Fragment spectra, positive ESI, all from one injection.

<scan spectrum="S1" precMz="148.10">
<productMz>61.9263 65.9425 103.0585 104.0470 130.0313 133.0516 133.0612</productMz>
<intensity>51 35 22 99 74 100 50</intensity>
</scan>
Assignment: Likely inorganic or metal-containing ion. A better scan would help confirm this. tR 8.3 min.

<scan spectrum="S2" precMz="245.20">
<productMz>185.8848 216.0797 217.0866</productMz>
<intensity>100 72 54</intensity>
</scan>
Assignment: Likely inorganic or metal-containing ion. A better scan would help confirm this. tR 8.2 min.

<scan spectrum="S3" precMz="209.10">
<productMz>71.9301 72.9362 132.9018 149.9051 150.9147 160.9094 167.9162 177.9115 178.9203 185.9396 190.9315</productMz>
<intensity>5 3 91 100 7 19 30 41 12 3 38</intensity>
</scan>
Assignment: Likely inorganic or metal-containing ion. tR 8.2 min.

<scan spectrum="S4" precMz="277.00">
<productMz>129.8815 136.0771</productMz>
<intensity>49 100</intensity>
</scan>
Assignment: Likely inorganic or metal-containing ion. A better scan would help confirm this. tR 8.2 min.

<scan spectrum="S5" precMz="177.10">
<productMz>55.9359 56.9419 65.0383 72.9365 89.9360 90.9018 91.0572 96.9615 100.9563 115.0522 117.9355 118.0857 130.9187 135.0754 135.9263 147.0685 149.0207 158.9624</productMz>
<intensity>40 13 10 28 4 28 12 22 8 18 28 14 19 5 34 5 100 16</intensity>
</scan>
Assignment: Likely inorganic or metal-containing ion. A better scan would help confirm this. The spectrum may be mixed. tR 8.2 min.

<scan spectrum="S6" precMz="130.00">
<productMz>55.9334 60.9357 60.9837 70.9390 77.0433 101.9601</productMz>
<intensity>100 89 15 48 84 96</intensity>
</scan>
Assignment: Likely inorganic or metal-containing ion. A better scan would help confirm this. tR 8.2 min.

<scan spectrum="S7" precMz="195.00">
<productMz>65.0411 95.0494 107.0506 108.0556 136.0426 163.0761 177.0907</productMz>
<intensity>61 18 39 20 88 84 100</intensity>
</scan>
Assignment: No confident formula. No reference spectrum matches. tR 8.2 min.

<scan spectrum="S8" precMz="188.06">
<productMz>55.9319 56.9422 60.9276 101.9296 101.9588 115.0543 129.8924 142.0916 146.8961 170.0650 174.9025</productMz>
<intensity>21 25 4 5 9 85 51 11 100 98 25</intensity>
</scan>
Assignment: Likely inorganic or metal-containing ion. A better scan would help confirm this. tR 8.3 min.

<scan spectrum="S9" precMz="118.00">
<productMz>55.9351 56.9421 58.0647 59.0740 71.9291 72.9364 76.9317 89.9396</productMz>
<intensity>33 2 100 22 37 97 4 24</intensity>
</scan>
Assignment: Likely inorganic or metal-containing ion. tR 8.2 min.

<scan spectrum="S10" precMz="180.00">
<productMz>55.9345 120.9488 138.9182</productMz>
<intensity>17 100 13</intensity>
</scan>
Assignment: Likely inorganic or metal-containing ion. A better scan would help confirm this. tR 8.2 min.

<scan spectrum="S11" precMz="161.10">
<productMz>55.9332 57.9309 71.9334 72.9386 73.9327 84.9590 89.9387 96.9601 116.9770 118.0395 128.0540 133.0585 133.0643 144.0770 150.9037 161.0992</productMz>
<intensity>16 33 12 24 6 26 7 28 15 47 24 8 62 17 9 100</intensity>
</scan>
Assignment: Likely inorganic or metal-containing ion. A better scan would help confirm this. The spectrum may be mixed. tR 8.2 min.

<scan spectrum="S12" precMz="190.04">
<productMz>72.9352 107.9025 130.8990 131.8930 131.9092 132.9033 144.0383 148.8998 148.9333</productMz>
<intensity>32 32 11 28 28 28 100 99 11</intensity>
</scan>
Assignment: Likely inorganic or metal-containing ion. tR 8.3 min.

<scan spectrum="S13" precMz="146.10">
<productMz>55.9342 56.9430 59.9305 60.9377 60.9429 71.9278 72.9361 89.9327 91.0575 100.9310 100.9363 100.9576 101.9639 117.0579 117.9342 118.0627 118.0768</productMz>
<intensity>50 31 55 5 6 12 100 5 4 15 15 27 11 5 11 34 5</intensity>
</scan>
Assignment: Likely inorganic or metal-containing ion. tR 8.2 min.

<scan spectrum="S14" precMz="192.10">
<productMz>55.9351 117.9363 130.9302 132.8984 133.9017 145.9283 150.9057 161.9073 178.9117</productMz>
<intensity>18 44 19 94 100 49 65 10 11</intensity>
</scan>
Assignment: Likely inorganic or metal-containing ion. tR 8.3 min.

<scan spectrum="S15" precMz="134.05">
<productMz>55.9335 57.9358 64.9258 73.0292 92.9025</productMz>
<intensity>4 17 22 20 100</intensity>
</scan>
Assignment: Likely inorganic or metal-containing ion. A better scan would help confirm this. tR 8.3 min.

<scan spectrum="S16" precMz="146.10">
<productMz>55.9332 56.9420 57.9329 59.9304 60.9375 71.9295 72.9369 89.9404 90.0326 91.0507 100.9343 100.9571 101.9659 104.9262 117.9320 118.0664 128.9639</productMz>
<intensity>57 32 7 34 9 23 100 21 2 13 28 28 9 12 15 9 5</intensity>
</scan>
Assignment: Likely inorganic or metal-containing ion. tR 8.3 min.

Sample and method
Mass spectrometer: ABI Sciex 5600 TripleTOF
Run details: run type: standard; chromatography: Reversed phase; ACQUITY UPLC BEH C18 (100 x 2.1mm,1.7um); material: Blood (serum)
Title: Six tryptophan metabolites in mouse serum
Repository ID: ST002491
